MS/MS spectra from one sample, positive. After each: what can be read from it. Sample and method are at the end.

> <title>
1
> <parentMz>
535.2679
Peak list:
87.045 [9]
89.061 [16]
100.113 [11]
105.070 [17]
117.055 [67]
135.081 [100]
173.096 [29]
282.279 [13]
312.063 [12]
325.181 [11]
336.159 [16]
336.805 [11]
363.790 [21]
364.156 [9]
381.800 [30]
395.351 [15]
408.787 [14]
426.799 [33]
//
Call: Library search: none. No formula scored well. By mass alone: 135.081 C9H11O+, 117.055 C5H9O3+, 105.070 C8H9+, 100.113 C6H14N+, 89.061 C4H9O2+, 87.045 C4H7O2+. Commonly read as 89.061 (polyethylene glycol unit), though other structures fit. tR 847 s.

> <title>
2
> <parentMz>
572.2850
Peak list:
86.061 [65] [C4H8NO+]
89.060 [23]
100.113 [82] [C6H14N+]
101.061 [23] [C5H9O2+]
115.076 [29] [C6H11O2+]
183.117 [22] [C14H15+]
185.132 [33] [C14H17+]
211.112 [95] [C15H15O+]
213.128 [100] [C15H17O+]
239.106 [89]
241.122 [31]
275.142 [23]
293.154 [43] [C20H21O2+]
318.149 [48] [C18H22O5+•]
336.158 [37] [C18H24O6+•]
364.154 [24] [C19H24O7+•]
502.227 [20]
537.245 [25]
//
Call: Best ion formula, uncertain: C31H42NO9+. tR 847 s.

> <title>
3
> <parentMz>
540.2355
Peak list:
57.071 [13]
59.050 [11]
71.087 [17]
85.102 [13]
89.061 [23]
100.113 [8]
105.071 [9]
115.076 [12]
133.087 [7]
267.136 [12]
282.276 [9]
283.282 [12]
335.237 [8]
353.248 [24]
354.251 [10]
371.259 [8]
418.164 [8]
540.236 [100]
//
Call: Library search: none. No formula scored well. By mass alone: 133.087 C6H13O3+, 115.076 C6H11O2+, 105.071 C8H9+, 100.113 C6H14N+, 89.061 C4H9O2+, 85.102 C6H13+. Commonly read as 133.087 (polyethylene glycol unit), 89.061 (polyethylene glycol unit), though other structures fit. tR 847 s.

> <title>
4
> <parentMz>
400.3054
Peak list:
57.071 [43] [C4H9+]
89.061 [90]
121.065 [69] [C8H9O+]
122.069 [6]
133.086 [51]
147.081 [9] [C10H11O+]
165.091 [78] [C10H13O2+]
166.094 [10]
177.113 [12]
183.102 [8] [C10H15O3+]
209.117 [22] [C12H17O3+]
227.127 [5]
233.190 [9]
271.154 [100] [C14H23O5+]
272.157 [18]
277.216 [12]
311.294 [24] [C20H39O2+ (loss of C2H3NO3)]
312.297 [5]
//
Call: [M+NH4]+ of C22H38O5, probably Triton X-45(n=4), CC(C)(C)CC(C)(C)c1ccc(OCCOCCOCCOCCO)cc1. Class: Benzene and substituted derivatives. tR 848 s.
Chance of each structure for C22H38O5 [M+NH4]+: Triton X-45(n=4), CC(C)(C)CC(C)(C)c1ccc(OCCOCCOCCOCCO)cc1, p=0.78; none of these, p=0.22

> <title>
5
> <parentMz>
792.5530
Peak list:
57.071 [32] [C4H9+]
67.055 [36] [C5H7+]
71.087 [38] [C5H11+]
79.055 [25] [C6H7+]
81.071 [44] [C6H9+]
85.102 [28] [C6H13+]
91.055 [38] [C7H7+]
93.071 [37] [C7H9+]
95.086 [52] [C7H11+]
105.070 [25] [C8H9+]
109.102 [30] [C8H13+]
117.055 [22] [C5H9O3+]
119.086 [25] [C9H11+]
131.086 [22] [C10H11+]
173.097 [31] [C12H13O+]
184.074 [100] [C5H15NO4P+]
651.536 [64] [C43H71O4+]
652.536 [36]
//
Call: Best ion formula, uncertain: C45H79NO8P+. Class: Glycerophospholipids. tR 849 s.

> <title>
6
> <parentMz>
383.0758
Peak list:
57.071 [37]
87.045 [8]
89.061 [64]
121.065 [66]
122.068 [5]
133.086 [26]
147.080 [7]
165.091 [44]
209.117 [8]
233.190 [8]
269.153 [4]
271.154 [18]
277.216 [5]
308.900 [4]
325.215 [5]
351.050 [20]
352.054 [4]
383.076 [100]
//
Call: Best ion formula, uncertain: C20H15O8+. tR 849 s.

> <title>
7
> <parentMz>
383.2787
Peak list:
57.071 [56] [C4H9+]
87.045 [12] [C4H7O2+]
89.061 [91]
121.065 [100] [C8H9O+]
122.069 [9]
133.086 [38]
147.081 [9] [C10H11O+]
165.091 [66] [C10H13O2+]
175.113 [5] [C12H15O+]
209.117 [12] [C12H17O3+]
233.190 [13] [C16H25O+]
269.154 [8]
271.154 [26] [C14H23O5+]
277.216 [9] [C18H29O2+]
325.217 [6]
336.896 [7]
351.050 [28]
355.082 [6]
//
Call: [M+H]+ of C22H38O5, probably Triton X-45(n=4), CC(C)(C)CC(C)(C)c1ccc(OCCOCCOCCOCCO)cc1. Class: Benzene and substituted derivatives. tR 849 s.
Chance of each structure for C22H38O5 [M+H]+: Triton X-45(n=4), CC(C)(C)CC(C)(C)c1ccc(OCCOCCOCCOCCO)cc1, p=0.75; none of these, p=0.25

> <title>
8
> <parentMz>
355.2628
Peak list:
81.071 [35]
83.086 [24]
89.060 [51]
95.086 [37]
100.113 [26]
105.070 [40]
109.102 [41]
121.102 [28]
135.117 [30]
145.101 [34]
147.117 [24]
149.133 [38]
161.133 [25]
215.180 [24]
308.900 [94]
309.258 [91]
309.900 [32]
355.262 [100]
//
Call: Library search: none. No formula scored well. Losses from the precursor: CH2O2 to 309.258. By mass alone: 161.133 C12H17+, 149.133 C11H17+, 147.117 C11H15+, 145.101 C11H13+, 135.117 C10H15+, 121.102 C9H13+, 109.102 C8H13+, 105.070 C8H9+, 100.113 C6H14N+, 95.086 C7H11+, 89.060 C4H9O2+, 83.086 C6H11+, 81.071 C6H9+. Commonly read as 89.060 (polyethylene glycol unit), though other structures fit. tR 849 s.

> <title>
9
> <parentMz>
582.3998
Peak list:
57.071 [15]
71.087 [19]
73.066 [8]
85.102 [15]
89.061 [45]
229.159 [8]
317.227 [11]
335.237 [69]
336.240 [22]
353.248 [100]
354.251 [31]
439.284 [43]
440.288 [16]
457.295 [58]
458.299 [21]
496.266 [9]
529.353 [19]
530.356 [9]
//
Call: Likely formula C32H52O8 ([M+NH4]+, ion C32H56NO8+). Some main peaks are unassigned, so the spectrum may be mixed. tR 849 s.

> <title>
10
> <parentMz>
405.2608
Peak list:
57.071 [1] [C4H9+]
71.086 [1] [C5H11+]
81.071 [1] [C6H9+]
95.086 [1] [C7H11+]
100.113 [1]
101.060 [1] [C5H9O2+]
105.070 [4] [C8H9+]
109.065 [1] [C7H9O+]
109.102 [1] [C8H13+]
121.102 [1] [C9H13+]
143.070 [1] [C7H11O3+]
149.024 [1] [C8H5O3+]
307.188 [1]
405.261 [100] [precursor]
//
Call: Likely formula C22H38O5 ([M+Na]+, ion C22H38NaO5+). This ion alone may not settle the call. tR 850 s.

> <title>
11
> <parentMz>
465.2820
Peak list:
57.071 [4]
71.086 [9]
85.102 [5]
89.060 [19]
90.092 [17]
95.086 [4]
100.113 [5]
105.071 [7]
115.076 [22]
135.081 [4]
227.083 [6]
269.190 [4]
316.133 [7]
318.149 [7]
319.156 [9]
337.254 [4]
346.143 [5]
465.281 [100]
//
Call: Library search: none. No formula scored well. By mass alone: 115.076 C6H11O2+, 105.071 C8H9+, 100.113 C6H14N+, 95.086 C7H11+, 90.092 C4H12NO+, 89.060 C4H9O2+, 85.102 C6H13+, 71.086 C5H11+. Commonly read as 89.060 (polyethylene glycol unit), though other structures fit. tR 850 s.

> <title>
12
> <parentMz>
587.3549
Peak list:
60.057 [1]
69.071 [1] [C5H9+]
87.045 [2] [C4H7O2+]
89.061 [4]
100.113 [5]
101.061 [1] [C5H9O2+]
105.070 [3] [C8H9+]
133.087 [2]
135.081 [1] [C9H11O+]
145.050 [1] [C6H9O4+]
181.087 [2] [C10H13O3+]
211.113 [1] [C15H15O+]
337.254 [2] [C24H33O+]
483.307 [1]
501.320 [2] [C28H46NaO6+ (loss of C4H6O2)]
515.298 [1] [C28H44NaO7+ (loss of C4H8O)]
569.344 [2]
587.356 [100] [precursor]
//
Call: Likely formula C32H52O8 ([M+Na]+, ion C32H52NaO8+). This ion alone may not settle the call. tR 850 s.

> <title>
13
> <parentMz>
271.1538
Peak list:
60.045 [12]
71.087 [10] [C5H11+]
73.066 [15] [C4H9O+]
83.086 [10] [C6H11+]
89.061 [40] [C4H9O2+]
93.071 [14] [C7H9+]
95.086 [10] [C7H11+]
101.024 [10] [C4H5O3+]
101.061 [15] [C5H9O2+]
109.102 [13] [C8H13+]
121.065 [100] [C8H9O+]
165.091 [23] [C10H13O2+]
185.133 [11]
211.114 [9]
211.149 [58]
212.152 [11]
213.128 [32]
241.122 [19]
//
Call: Best ion formula, uncertain: C14H23O5+. May be an in-source fragment. tR 850 s.

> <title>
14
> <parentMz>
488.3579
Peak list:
57.071 [30] [C4H9+]
73.029 [7] [C3H5O2+]
87.045 [12] [C4H7O2+]
89.061 [100]
90.092 [5]
100.113 [17]
115.076 [11] [C6H11O2+]
121.065 [34] [C8H9O+]
133.086 [65]
147.081 [9] [C10H11O+]
165.091 [43] [C10H13O2+]
166.095 [5]
177.113 [16]
209.118 [16] [C12H17O3+]
233.190 [22]
277.216 [36]
278.220 [6]
359.206 [16]
//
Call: [M+NH4]+ of C26H46O7, probably CC(C)(C)CC(C)(C)c1ccc(OCCOCCOCCOCCOCCOCCO)cc1. Class: Benzene and substituted derivatives. tR 851 s.
Chance of each structure for C26H46O7 [M+NH4]+: CC(C)(C)CC(C)(C)c1ccc(OCCOCCOCCOCCOCCOCCO)cc1, p=0.76; none of these, p=0.24

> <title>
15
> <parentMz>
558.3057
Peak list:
57.035 [21] [C3H5O+]
59.050 [100] [C3H7O+]
87.045 [48] [C4H7O2+]
89.060 [23]
100.113 [28] [C6H14N+]
101.061 [25] [C5H9O2+]
115.076 [34] [C6H11O2+]
117.091 [27] [C6H13O2+]
173.117 [20] [C9H17O3+]
196.098 [34] [C10H14NO3+]
211.112 [45] [C15H15O+]
213.128 [41] [C15H17O+]
239.107 [41] [C16H15O2+]
268.133 [75] [C17H18NO2+]
318.148 [22] [C18H22O5+•]
336.160 [20] [C21H22NO3+]
346.145 [25]
364.154 [21] [C19H24O7+•]
//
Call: Best ion formula, uncertain: C31H44NO8+. tR 851 s.

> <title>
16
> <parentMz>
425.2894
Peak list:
57.071 [54] [C4H9+]
67.055 [34] [C5H7+]
69.034 [29] [C4H5O+]
69.071 [54] [C5H9+]
81.034 [35] [C5H5O+]
81.071 [59] [C6H9+]
83.086 [27] [C6H11+]
89.061 [100]
93.071 [27] [C7H9+]
95.086 [52] [C7H11+]
105.070 [36] [C8H9+]
109.102 [38] [C8H13+]
121.065 [75] [C8H9O+]
121.102 [31] [C9H13+]
133.086 [53]
147.117 [26] [C11H15+]
165.091 [50] [C10H13O2+]
311.056 [49]
//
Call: Likely formula C24H40O6 ([M+H]+, ion C24H41O6+). tR 851 s.

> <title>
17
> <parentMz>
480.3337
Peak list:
71.087 [37] [C5H11+]
85.102 [20] [C6H13+]
89.061 [47]
100.113 [100]
121.065 [16] [C8H9O+]
133.086 [29]
149.132 [16] [C11H17+]
203.180 [20] [C15H23+]
335.237 [14]
337.252 [14]
339.293 [28] [C24H37N+•]
353.248 [23] [C24H33O2+]
355.263 [32] [C24H35O2+]
357.279 [95] [C24H37O2+]
358.282 [23]
371.258 [23]
427.321 [66]
428.324 [22]
//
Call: Best ion formula, uncertain: C27H46NO6+. This scan alone may not settle the call. tR 851 s.

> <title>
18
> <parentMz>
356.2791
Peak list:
57.071 [52] [C4H9+]
58.074 [3]
89.061 [56]
93.071 [3]
95.050 [2]
105.071 [3]
113.133 [3]
121.065 [78] [C8H9O+]
122.068 [7]
133.086 [33]
139.076 [12] [C8H11O2+]
147.081 [6] [C10H11O+]
165.091 [92] [C10H13O2+]
166.095 [9]
183.102 [5] [C10H15O3+]
209.117 [6]
227.128 [100] [C12H19O4+]
228.131 [14]
//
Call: [M+NH4]+ of C20H34O4, probably CC(C)(C)CC(C)(C)c1ccc(OCCOCCOCCO)cc1. Class: Benzene and substituted derivatives. tR 852 s.
Chance of each structure for C20H34O4 [M+NH4]+: CC(C)(C)CC(C)(C)c1ccc(OCCOCCOCCO)cc1, p=0.71; none of these, p=0.29

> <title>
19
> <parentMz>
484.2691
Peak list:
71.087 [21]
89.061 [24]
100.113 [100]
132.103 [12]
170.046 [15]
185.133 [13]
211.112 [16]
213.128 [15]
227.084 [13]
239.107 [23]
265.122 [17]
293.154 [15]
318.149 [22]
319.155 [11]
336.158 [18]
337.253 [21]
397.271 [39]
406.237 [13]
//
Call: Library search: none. No formula scored well. By mass alone: 132.103 C6H14NO2+, 100.113 C6H14N+, 89.061 C4H9O2+. Commonly read as 89.061 (polyethylene glycol unit), though other structures fit. tR 852 s.

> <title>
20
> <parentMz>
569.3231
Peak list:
57.071 [1]
71.087 [2]
73.066 [1]
86.061 [2]
89.060 [3]
100.113 [2]
114.092 [1]
115.076 [2]
134.097 [100] [C9H12N+]
135.021 [2]
135.100 [9]
208.133 [2]
234.149 [13] [C14H20NO2+]
235.153 [2]
262.144 [11] [C15H20NO3+]
263.147 [2]
355.262 [2]
483.307 [2]
//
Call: Best ion formula, uncertain: C32H45N2O7+. This ion alone may not settle the call. tR 853 s.

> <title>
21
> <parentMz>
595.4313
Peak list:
76.040 [13] [C2H6NO2+]
146.118 [68] [C7H16NO2+]
147.121 [4]
209.133 [12] [C16H17+]
213.164 [8] [C16H21+]
227.143 [15] [C16H19O+]
227.179 [6]
228.161 [8]
310.310 [5] [C20H40NO+]
319.242 [35] [C24H31+]
320.246 [9]
337.253 [90]
338.256 [25]
394.274 [5]
438.189 [5]
482.363 [100] [C31H48NO3+]
483.366 [38]
484.370 [5]
//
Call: Likely formula C33H55NO7 ([M+NH4]+, ion C33H59N2O7+). tR 853 s.

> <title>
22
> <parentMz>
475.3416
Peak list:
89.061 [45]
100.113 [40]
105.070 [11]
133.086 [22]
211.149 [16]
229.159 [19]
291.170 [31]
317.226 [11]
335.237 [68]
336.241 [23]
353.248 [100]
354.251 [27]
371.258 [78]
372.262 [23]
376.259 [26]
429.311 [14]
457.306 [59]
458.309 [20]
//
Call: Best ion formula, uncertain: C29H47O5+. Some main peaks are unassigned, so the spectrum may be mixed. tR 854 s.

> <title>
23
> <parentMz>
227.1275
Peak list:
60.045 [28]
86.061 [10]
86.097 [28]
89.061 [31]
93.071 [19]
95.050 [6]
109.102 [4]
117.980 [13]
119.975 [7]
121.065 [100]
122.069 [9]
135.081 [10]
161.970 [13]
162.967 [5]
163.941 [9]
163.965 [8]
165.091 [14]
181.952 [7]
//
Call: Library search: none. No formula scored well. By mass alone: 135.081 C9H11O+, 121.065 C8H9O+, 95.050 C6H7O+, 93.071 C7H9+, 89.061 C4H9O2+, 86.097 C5H12N+. Commonly read as 89.061 (polyethylene glycol unit), 86.097 (leucine or isoleucine immonium), though other structures fit. tR 855 s.

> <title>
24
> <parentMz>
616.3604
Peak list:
81.071 [5] [C6H9+]
87.045 [18] [C4H7O2+]
89.061 [8]
100.113 [14] [C6H14N+]
101.060 [5] [C5H9O2+]
115.076 [4] [C6H11O2+]
117.055 [6] [C5H9O3+]
121.065 [5] [C8H9O+]
134.097 [14] [C9H12N+]
135.081 [6] [C9H11O+]
193.086 [7] [C11H13O3+]
227.083 [5] [C13H16KO+]
241.068 [8]
262.144 [5] [C15H20NO3+]
528.332 [8]
556.340 [15] [C31H51KNO5+ (loss of C2H4O2)]
557.346 [5]
616.361 [100] [precursor]
//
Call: Likely formula C33H55NO7 ([M+K]+, ion C33H55KNO7+). This ion alone may not settle the call. tR 855 s.

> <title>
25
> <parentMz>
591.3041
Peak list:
73.029 [10] [C3H5O2+]
83.086 [6] [C6H11+]
89.061 [8]
90.092 [7] [C4H12NO+]
100.113 [61] [C6H14N+]
101.060 [4] [C5H9O2+]
115.076 [4] [C6H11O2+]
133.086 [4]
145.086 [4] [C7H13O3+]
213.128 [4] [C15H17O+]
312.157 [8] [C17H23NNaO3+]
330.168 [14] [C17H25NNaO4+]
371.259 [4] [C24H35O3+]
402.190 [4] [C20H29NNaO6+]
442.297 [4] [C27H40NO4+]
491.252 [37] [C27H36N2NaO5+]
492.255 [11]
591.304 [100] [precursor]
//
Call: Likely formula C32H44N2O7 ([M+Na]+, ion C32H44N2NaO7+). tR 855 s.

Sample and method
Source: Fusarium fujikuroi
MS platform: Q Exactive
Material: culture extract
Treatment: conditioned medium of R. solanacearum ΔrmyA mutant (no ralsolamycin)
Medium: low-nitrogen ICI medium (6 mM NH4NO3)
Project: Fusarium
Repository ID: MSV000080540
